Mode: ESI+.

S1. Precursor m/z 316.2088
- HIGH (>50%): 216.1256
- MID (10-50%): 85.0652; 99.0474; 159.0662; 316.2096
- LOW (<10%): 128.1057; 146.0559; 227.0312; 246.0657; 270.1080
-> [M+H]+ of C16H29NO5; best candidate, uncertain: COC(=O)CCC(=O)OCCN1C(C)(C)CC(O)CC1(C)C. Retention 1.7 min.
Peak formulas, by exact mass: 316.2096: precursor; 216.1256: C10H18NO4+; 159.0662: C7H11O4+; 128.1057: C7H14NO+; 85.0652: C5H9O+
Possible structures for C16H29NO5 [M+H]+ (probability): COC(=O)CCC(=O)OCCN1C(C)(C)CC(O)CC1(C)C (0.57); none of these (0.43)

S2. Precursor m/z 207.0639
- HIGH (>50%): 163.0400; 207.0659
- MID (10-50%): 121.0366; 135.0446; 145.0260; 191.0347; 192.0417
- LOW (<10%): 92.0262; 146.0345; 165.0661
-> Ion formula probably C11H11O4+. Retention 2.3 min.
Peak formulas, by exact mass: 207.0659: precursor; 191.0347: C10H7O4+ loss of CH4; 163.0400: C9H7O3+ loss of C2H4O; 135.0446: C8H7O2+ loss of C3H4O2

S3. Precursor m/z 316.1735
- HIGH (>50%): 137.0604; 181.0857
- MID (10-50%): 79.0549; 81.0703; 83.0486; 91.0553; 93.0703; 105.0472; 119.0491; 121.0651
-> [M+NH4]+ of C15H22O6; best candidate, uncertain: CC=C(C)C(=O)OC1CCC(=O)OC1C=CC(O)C(C)O. Class: Lactones. Retention 2.4 min.
Peak formulas, by exact mass: 181.0857: C10H13O3+; 137.0604: C8H9O2+; 121.0651: C8H9O+; 119.0491: C8H7O+; 93.0703: C7H9+; 91.0553: C7H7+; 83.0486: C5H7O+; 81.0703: C6H9+; 79.0549: C6H7+
Possible structures for C15H22O6 [M+NH4]+ (probability): CC=C(C)C(=O)OC1CCC(=O)OC1C=CC(O)C(C)O (0.56); none of these (0.44)

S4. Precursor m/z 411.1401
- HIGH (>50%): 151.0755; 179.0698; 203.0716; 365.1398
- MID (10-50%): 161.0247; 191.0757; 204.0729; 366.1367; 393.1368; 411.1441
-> Ion formula probably C23H23O7+. Retention 2.6 min.
Peak formulas, by exact mass: 411.1441: precursor; 393.1368: C23H21O6+ loss of H2O; 365.1398: C22H21O5+ loss of CH2O2; 203.0716: C12H11O3+; 179.0698: C10H11O3+; 161.0247: C9H5O3+; 151.0755: C9H11O2+
Possible structures for C23H22O7 [M+H]+ (probability): Tephrosin, COc1cc2c(cc1OC)C1(O)C(=O)c3ccc4c(c3OC1CO2)C=CC(C)(C)O4 (0.28); Sarcolobine, COc1cc2c(cc1OC)C1(O)C(=O)c3ccc4c(c3OC1CO2)C1C(O4)C1(C)C (0.04); [IIN-based: Match], C=C(C)C1Cc2c(ccc3c2OC2COc4cc(OC)c(OC)cc4C2(O)C3=O)O1 (0.03); COc1cc2c(cc1OC)C1(O)C(=O)c3ccc4oc(C(C)C)cc4c3OC1CO2 (0.03); none of these (0.62)

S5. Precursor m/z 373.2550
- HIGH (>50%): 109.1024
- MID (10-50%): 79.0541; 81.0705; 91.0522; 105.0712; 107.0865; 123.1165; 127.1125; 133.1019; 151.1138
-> Ion formula probably C20H37O6+. A better scan would help confirm this. Retention 3.3 min.
Peak formulas, by exact mass: 133.1019: C10H13+; 127.1125: C8H15O+; 123.1165: C9H15+; 109.1024: C8H13+; 107.0865: C8H11+; 105.0712: C8H9+; 81.0705: C6H9+; 79.0541: C6H7+
Possible structures (probability): verbalactone, CCCCCC1CC(O)CC(=O)OC(CCCCC)CC(O)CC(=O)O1 as [M+H]+ (0.07); 4-Hydroxy-10-methyl-2-oxecanone, CC1CCCCCC(O)CC(=O)O1 as [2M+H]+ (0.03); 4-hydroxy-6-(3-methylbutyl)oxan-2-one, CC(C)CCC1CC(O)CC(=O)O1 as [2M+H]+ (0.03); none of these (0.87)

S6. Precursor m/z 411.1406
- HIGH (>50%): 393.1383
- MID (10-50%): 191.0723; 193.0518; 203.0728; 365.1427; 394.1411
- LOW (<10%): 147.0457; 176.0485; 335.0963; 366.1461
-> The ion is C21H24NaO7+. Some main peaks are unassigned, so the spectrum may be mixed. Retention 3.4 min.

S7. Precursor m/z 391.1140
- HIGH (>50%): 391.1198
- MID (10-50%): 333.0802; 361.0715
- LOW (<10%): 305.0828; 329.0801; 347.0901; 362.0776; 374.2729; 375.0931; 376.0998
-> [M+H]+ of C23H18O6; best candidate, uncertain: COc1cc2c(cc1OC)-c1c(oc3c4c(ccc3c1=O)OC(C)(C)C=C4)C2=O. Class: Isoflavonoids. Retention 3.5 min.
Peak formulas, by exact mass: 391.1198: precursor; 361.0715: C21H13O6+ loss of C2H6; 347.0901: C21H15O5+ loss of C2H4O; 329.0801: C21H13O4+ loss of C2H6O2; 305.0828: C19H13O4+ loss of C4H6O2
Possible structures (probability): COc1cc2c(cc1OC)-c1c(oc3c4c(ccc3c1=O)OC(C)(C)C=C4)C2=O as [M+H]+ (0.62); C=C(C)C1Cc2c(ccc3c2OC2C(O)Oc4cc(OC)c(OC)cc4C2(O)C3=O)O1 as [M+H-2H2O]+ (0.10); none of these (0.28)

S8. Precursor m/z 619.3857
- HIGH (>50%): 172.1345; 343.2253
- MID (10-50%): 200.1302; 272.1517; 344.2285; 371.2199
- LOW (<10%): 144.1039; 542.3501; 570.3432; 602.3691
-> Ion formula probably C35H55O9+. A better scan would help confirm this. Some main peaks are unassigned, so the spectrum may be mixed. Retention 3.7 min.

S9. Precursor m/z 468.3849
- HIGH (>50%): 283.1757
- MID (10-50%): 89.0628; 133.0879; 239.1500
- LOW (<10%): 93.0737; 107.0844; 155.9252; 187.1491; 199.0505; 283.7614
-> Ion formula probably C24H54NO7+. A better scan would help confirm this. Retention 4.2 min.
Peak formulas, by exact mass: 283.1757: C12H27O7+; 239.1500: C10H23O6+; 187.1491: C14H19+; 107.0844: C8H11+

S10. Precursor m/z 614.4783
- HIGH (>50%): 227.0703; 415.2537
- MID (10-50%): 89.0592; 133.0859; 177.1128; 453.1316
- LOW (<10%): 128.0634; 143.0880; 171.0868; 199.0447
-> Ion formula probably C38H64NO5+. Retention 4.4 min.
Peak formulas, by exact mass: 227.0703: C14H11O3+

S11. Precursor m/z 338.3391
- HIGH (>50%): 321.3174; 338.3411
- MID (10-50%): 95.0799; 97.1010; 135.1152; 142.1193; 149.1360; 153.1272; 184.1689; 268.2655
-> Probably FA 22:1 amide, C22H43NO, as [M+H]+. Retention 5.3 min.
Peak formulas, by exact mass: 338.3411: precursor; 321.3174: C22H41O+ loss of NH3; 268.2655: C17H34NO+ loss of C5H10; 184.1689: C11H22NO+; 153.1272: C10H17O+; 135.1152: C10H15+; 97.1010: C7H13+

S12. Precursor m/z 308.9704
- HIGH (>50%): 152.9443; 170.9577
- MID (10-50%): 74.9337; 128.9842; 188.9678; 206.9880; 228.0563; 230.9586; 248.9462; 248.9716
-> Reads as inorganic or metal-containing ion. Retention 8.0 min.

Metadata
Instrument: Maxis II HD Bruker q-TOF
Preparation in this study: Pooled pure compounds per plate column, analysed by LC-ESI-MS/MS on a Maxis II HD Bruker q-TOF in positive mode with one LC method.
Run details: run type: standard; material: 1-(3,4-dihydroxyphenyl)-7-(4-hydroxyphenyl)heptan-3-one
Project: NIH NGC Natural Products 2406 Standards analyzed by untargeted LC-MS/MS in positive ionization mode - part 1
Keywords: Natural Products, NIH, Standards, Spectral libraries, Pure compounds
MassIVE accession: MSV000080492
